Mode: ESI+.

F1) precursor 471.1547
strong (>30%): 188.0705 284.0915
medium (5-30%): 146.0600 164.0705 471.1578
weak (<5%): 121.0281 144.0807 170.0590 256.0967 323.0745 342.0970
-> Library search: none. Formula candidates: C27H23N2O6+ (score 0.40, explains 97%). Observed at 5.1 min.

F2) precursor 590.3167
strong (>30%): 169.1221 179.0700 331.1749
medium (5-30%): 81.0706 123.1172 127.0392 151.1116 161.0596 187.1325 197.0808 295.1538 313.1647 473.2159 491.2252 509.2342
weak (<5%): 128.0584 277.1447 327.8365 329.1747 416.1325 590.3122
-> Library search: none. No formula scored well. By mass alone: 127.0392 C6H7O3+, 123.1172 C9H15+, 81.0706 C6H9+. Observed at 5.1 min.

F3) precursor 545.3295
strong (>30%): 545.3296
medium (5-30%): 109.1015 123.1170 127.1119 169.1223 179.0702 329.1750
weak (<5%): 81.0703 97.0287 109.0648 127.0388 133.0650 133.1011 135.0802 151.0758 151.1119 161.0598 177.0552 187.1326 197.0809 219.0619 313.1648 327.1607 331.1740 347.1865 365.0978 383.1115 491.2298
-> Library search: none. Formula candidates: C32H49O5S+ (score 0.69, explains 92%). If C32H49O5S+: fragment formulas: 347.1865 C20H27O5+, 331.1740 C20H27O2S+, 329.1750 C20H25O4+, 197.0809 C10H13O4+, 187.1326 C10H19O3+, 179.0702 C10H11O3+, 177.0552 C10H9O3+, 169.1223 C10H17O2+, 161.0598 C10H9O2+, 151.1119 C10H15O+, 151.0758 C9H11O2+, 135.0802 C9H11O+, 133.0650 C9H9O+, 127.1119 C8H15O+, 127.0388 C6H7O3+, 123.1170 C9H15+, 109.1015 C8H13+, 109.0648 C7H9O+, 81.0703 C6H9+. Observed at 5.1 min.

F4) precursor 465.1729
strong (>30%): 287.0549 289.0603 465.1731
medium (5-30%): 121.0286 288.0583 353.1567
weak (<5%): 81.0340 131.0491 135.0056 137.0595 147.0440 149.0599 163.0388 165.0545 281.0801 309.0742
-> Composition C21H30NaO10+; not identified further. A better scan would help confirm this. Observed at 5.2 min.

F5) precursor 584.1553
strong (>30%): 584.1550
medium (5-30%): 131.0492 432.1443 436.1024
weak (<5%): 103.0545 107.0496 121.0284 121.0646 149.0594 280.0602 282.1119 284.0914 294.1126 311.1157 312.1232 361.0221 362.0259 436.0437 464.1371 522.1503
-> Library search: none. Formula candidates: C32H26NO10+ (score 0.54, explains 98%). If C32H26NO10+: fragments: 436.1024 C23H18NO8+, 432.1443 C25H22NO6+, 312.1232 C18H18NO4+, 294.1126 C18H16NO3+, 284.0914 C16H14NO4+, 282.1119 C17H16NO3+, 280.0602 C16H10NO4+, 149.0594 C9H9O2+, 131.0492 C9H7O+, 121.0284 C7H5O2+, 107.0496 C7H7O+, 103.0545 C8H7+. Observed at 5.2 min.

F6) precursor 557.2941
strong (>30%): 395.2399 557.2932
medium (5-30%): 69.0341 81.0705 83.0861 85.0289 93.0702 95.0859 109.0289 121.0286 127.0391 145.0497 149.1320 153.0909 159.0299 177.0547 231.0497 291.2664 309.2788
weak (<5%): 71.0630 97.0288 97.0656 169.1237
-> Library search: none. No formula scored well. Precursor loses C6H10O5 to 395.2399. By mass alone: 149.1320 C11H17+, 127.0391 C6H7O3+, 109.0289 C6H5O2+, 95.0859 C7H11+, 93.0702 C7H9+, 85.0289 C4H5O2+, 83.0861 C6H11+, 81.0705 C6H9+, 69.0341 C4H5O+. Observed at 5.2 min.

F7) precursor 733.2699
strong (>30%): 97.0288 [C5H5O2+] 123.1169 [C9H15+] 283.0597 [C16H11O5+] 313.0703 [C17H13O6+] 337.0703 [C19H13O6+] 367.0811 [C20H15O7+] 379.0807 [C21H15O7+] 397.0916 [C21H17O8+] 415.1020 [C21H19O9+] 433.1129 [C21H21O10+]
medium (5-30%): 81.0705 [C6H9+] 151.1117 [C10H15O+] 169.1225 [C10H17O2+] 187.1327 [C10H19O3+] 271.0601 [C15H11O5+] 301.1645 [C15H25O6+] 361.0691
weak (<5%): 67.0550 93.0702 95.0859 115.0390 [C5H7O3+] 131.0494 201.1269 219.1376 295.0602 323.0925 349.0699 [C20H13O6+] 351.0861
-> C36H45O16+; most likely C36H44O16 as [M+H]+. No structure assigned. (p = 0.78). Observed at 5.2 min.

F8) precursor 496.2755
strong (>30%): 81.0704 [C6H9+] 85.0289 [C4H5O2+] 137.1325 [C10H17+] 145.0495 [C6H9O4+]
medium (5-30%): 95.0859 [C7H11+] 97.0288 [C5H5O2+] 127.0391 [C6H7O3+] 163.0601 [C6H11O5+]
weak (<5%): 57.0706 61.0291 67.0550 69.0341 69.0705 79.0549 91.0393 99.0445 104.1073 109.0286 109.1015 184.0732 325.1129 [C12H21O10+]
-> [M+NH4]+ of C22H38O11; a weak lead is Jasminoside N, CC(C)=CCCC(C)=CCOC1OC(COC2OC(CO)C(O)C(O)C2O)C(O)C(O)C1O or something close to it. Likely class: Prenol lipids. (p = 0.51). Observed at 5.3 min.
Possible structures for C22H38O11 [M+NH4]+ (probability): 12% Jasminoside N, CC(C)=CCCC(C)=CCOC1OC(COC2OC(CO)C(O)C(O)C2O)C(O)C(O)C1O | 9% C=CC(C)(CCC=C(C)C)OC1OC(CO)C(OC2OC(CO)C(O)C(O)C2O)C(O)C1O | 6% CC(C)=CCCC(C)=CCOC1OC(CO)C(OC2OC(CO)C(O)C(O)C2O)C(O)C1O | 3% C=CC(C)(CCC=C(C)C)OC1OC(COC2OC(CO)C(O)C(O)C2O)C(O)C(O)C1O (in silico) | 70% something else

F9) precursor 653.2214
strong (>30%): 131.0493 [C9H7O+] 149.0598 [C9H9O2+]
medium (5-30%): 121.0649 [C8H9O+] 127.0392 [C6H7O3+] 147.0443 [C9H7O2+] 173.0446 [C7H9O5+] 179.0703 [C10H11O3+] 293.1017 [C15H17O6+]
weak (<5%): 69.0343 81.0342 81.0707 85.0290 93.0703 99.0444 109.0288 121.0287 133.0646 137.0597 161.0598 163.0394 163.0758 165.0547 177.0553 177.0913 191.0550 309.1133 311.1182 325.1422
-> Tentative composition C32H38NaO13+. Another ion of the same compound would help confirm this. (p = 0.66). Observed at 5.3 min.

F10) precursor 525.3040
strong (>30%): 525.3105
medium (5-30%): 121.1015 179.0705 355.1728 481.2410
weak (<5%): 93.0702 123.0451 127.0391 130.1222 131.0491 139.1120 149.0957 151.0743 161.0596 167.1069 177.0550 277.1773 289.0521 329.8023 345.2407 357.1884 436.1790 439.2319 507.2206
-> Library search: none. Formula candidates: C26H46NaO9+ (score 0.15, explains 90%). Precursor loses C6H12O6 to 345.2407. By mass alone: 139.1120 C9H15O+, 127.0391 C6H7O3+, 121.1015 C9H13+, 93.0702 C7H9+. Observed at 5.3 min.

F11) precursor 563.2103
strong (>30%): 563.2100 [C26H36NaO12+ (precursor)]
medium (5-30%): 203.0530 [C6H12NaO6+] 383.1468 [C20H24NaO6+] 489.1371 [C22H26NaO11+ (C4H10O lost)]
weak (<5%): 74.0339 75.9597 93.0709 [C7H9+] 121.0286 [C7H5O2+] 121.0647 [C8H9O+] 131.0493 [C9H7O+] 133.0658 [C9H9O+] 149.0598 [C9H9O2+] 171.0426 [C9H8NaO2+] 177.0888 [C9H14NaO2+] 195.1977 207.0973 223.1298 [C11H20NaO3+] 253.1406 [C12H22NaO4+] 337.1426 [C19H22NaO4+] 425.1783 [C19H30NaO9+] 473.1728 545.2042
-> [M+Na]+ of C26H36O12; a weak lead is CCCCOC1CC2C(O)C=C(COC(=O)c3ccc(O)cc3)C2C(OC2OC(CO)C(O)C(O)C2O)O1 or something close to it. Likely class: Prenol lipids. (p = 0.69). Observed at 5.4 min.
Possible structures for C26H36O12 [M+Na]+ (probability): 69% CCCCOC1CC2C(O)C=C(COC(=O)c3ccc(O)cc3)C2C(OC2OC(CO)C(O)C(O)C2O)O1 | 31% something else

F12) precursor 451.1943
strong (>30%): 353.1204 [C15H22NaO8+ (C6H10O lost)]
medium (5-30%): 309.1306 [C14H22NaO6+] 451.1938 [C21H32NaO9+ (precursor)]
-> Tentative composition C21H32NaO9+. (p = 0.66). Observed at 5.4 min.

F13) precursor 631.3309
strong (>30%): 587.3416 [C28H52NaO11+ (CO2 lost)] 631.3291 [C29H52NaO13+ (precursor)]
medium (5-30%): 83.0495 [C5H7O+] 107.0856 [C8H11+] 161.1320 [C12H17+] 163.0387 [C9H7O3+] 383.2766 [C20H40NaO5+] 545.3287 [C26H50NaO10+ (C3H2O3 lost)] 569.3309 [C28H50NaO10+ (CH2O3 lost)] 613.3180 [C29H50NaO12+ (H2O lost)]
weak (<5%): 119.0859 [C9H11+] 121.9023 123.1177 [C9H15+] 135.1170 [C10H15+] 149.1320 [C11H17+] 187.1479 [C14H19+] 201.1635 [C15H21+] 203.1425 [C14H19O+] 203.9381 206.1089 247.1691 [C16H23O2+] 249.1471 [C13H22NaO3+] 275.1953 305.8522 405.3146 411.2898 [C27H39O3+] 469.3301 550.4784
-> C29H52NaO13+; most likely C29H52O13 as [M+Na]+. No structure assigned. A better scan would help confirm this. (p = 0.77). Observed at 5.4 min.

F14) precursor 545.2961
strong (>30%): 97.0653 [C6H9O+] 115.0756 [C6H11O2+] 127.0759 [C7H11O2+] 273.1852 [C18H25O2+] 291.1950 [C18H27O3+] 365.2355 383.2409
medium (5-30%): 69.0707 [C5H9+] 71.0497 [C4H7O+] 79.0547 [C6H7+] 81.0339 [C5H5O+] 85.0291 [C4H5O2+] 91.0394 [C3H7O3+] 93.0704 [C7H9+] 97.0287 [C5H5O2+] 99.0808 [C6H11O+] 107.0859 [C8H11+] 111.0806 [C7H11O+] 127.0390 [C6H7O3+] 131.0862 [C10H11+] 133.1009 [C10H13+] 147.1169 [C11H15+] 151.1111 [C10H15O+] 210.2094 217.1580 [C15H21O+] 233.1536 [C15H21O2+] 245.1885 307.1911 [C18H27O4+]
-> Tentative composition C27H45O11+. (p = 0.79). Observed at 5.4 min.

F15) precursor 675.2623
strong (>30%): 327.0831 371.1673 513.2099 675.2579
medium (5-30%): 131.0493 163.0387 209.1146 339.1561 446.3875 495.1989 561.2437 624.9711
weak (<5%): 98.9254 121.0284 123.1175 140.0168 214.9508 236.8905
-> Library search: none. Formula candidates: C32H44NaO14+ (score 0.59, explains 80%). Top candidate: [M+Na]+ of C32H44O14. If C32H44NaO14+: main product ions: 495.1989 C26H32NaO8+, 371.1673 C16H28NaO8+, 339.1561 C19H24NaO4+, 327.0831 C16H16NaO6+, 209.1146 C10H18NaO3+, 163.0387 C9H7O3+, 131.0493 C9H7O+, 123.1175 C9H15+, 121.0284 C7H5O2+. Precursor loses C6H10O5 to 513.2099, C6H12O6 to 495.1989. Observed at 5.4 min.

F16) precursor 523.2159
strong (>30%): 289.0529 [C9H14NaO9+] 361.0915 [C16H18NaO8+] 523.2142 [C24H36NaO11+ (precursor)]
medium (5-30%): 245.0627 [C8H14NaO7+] 257.1510 [C15H22NaO2+] 259.1663 [C15H24NaO2+] 287.0374 [C9H12NaO9+] 479.2248 [C23H36NaO9+ (CO2 lost)] 505.2051 [C24H34NaO10+ (H2O lost)]
weak (<5%): 93.0702 109.0899 121.0280 121.0646 121.1012 [C9H13+] 131.0483 147.0797 149.0956 161.0600 163.0390 163.0749 179.0697 [C10H11O3+] 243.0475 [C8H12NaO7+] 297.1480 299.7755 325.1444 355.1691 395.1187 437.2126
-> Tentative composition C24H36NaO11+. (p = 0.80). Observed at 5.5 min.

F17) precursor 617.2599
strong (>30%): 121.0286 [C7H5O2+] 121.0649 [C8H9O+] 123.1170 [C9H15+] 131.0492 [C9H7O+] 169.1224 [C10H17O2+]
medium (5-30%): 81.0704 [C6H9+] 93.0703 [C7H9+] 95.0860 [C7H11+] 103.0547 [C8H7+] 109.0289 [C6H5O2+] 127.0389 [C6H7O3+] 149.0597 [C9H9O2+] 151.1116 [C10H15O+] 187.1326 [C10H19O3+] 269.0806 [C16H13O4+] 287.0538 331.1740 [C16H27O7+]
weak (<5%): 67.0550 85.0291 95.0495 133.1013 147.0438 [C9H7O2+] 215.1275 295.1537 [C16H23O5+] 299.1635 313.1638 [C16H25O6+] 461.2180 617.2577 [C32H41O12+ (precursor)]
-> Tentative composition C32H41O12+. (p = 0.60). Observed at 5.5 min.

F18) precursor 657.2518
strong (>30%): 657.2501 [C32H42NaO13+ (precursor)]
medium (5-30%): 121.0286 [C7H5O2+] 163.0384 [C9H7O3+] 309.0754 [C18H13O5+] 371.1673 [C16H28NaO8+]
weak (<5%): 108.0377 131.0491 [C9H7O+] 147.0445 [C9H7O2+] 149.0591 [C9H9O2+] 152.1810 161.0591 [C10H9O2+] 179.0698 [C10H11O3+] 227.0499 263.0716 [C17H11O3+] 281.0794 [C15H14NaO4+] 327.0848 [C16H16NaO6+] 495.1310 603.4257
-> Tentative composition C32H42NaO13+. (p = 0.81). Observed at 5.5 min.

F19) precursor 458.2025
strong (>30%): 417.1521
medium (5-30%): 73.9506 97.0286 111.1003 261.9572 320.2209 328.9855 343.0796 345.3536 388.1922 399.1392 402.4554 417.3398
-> Composition C21H32NO10+; not identified further. A better scan would help confirm this. Some main peaks are unassigned, so the spectrum may be mixed. Observed at 5.5 min.

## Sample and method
Sample origin: Vitex agnus-castus
Mass spectrometer: Orbitrap Fusion
Study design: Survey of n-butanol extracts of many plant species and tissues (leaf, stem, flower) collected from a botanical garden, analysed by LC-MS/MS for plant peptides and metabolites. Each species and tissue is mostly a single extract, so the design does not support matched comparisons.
Material: leaf
Setting: botanical garden, adult live plants
Title: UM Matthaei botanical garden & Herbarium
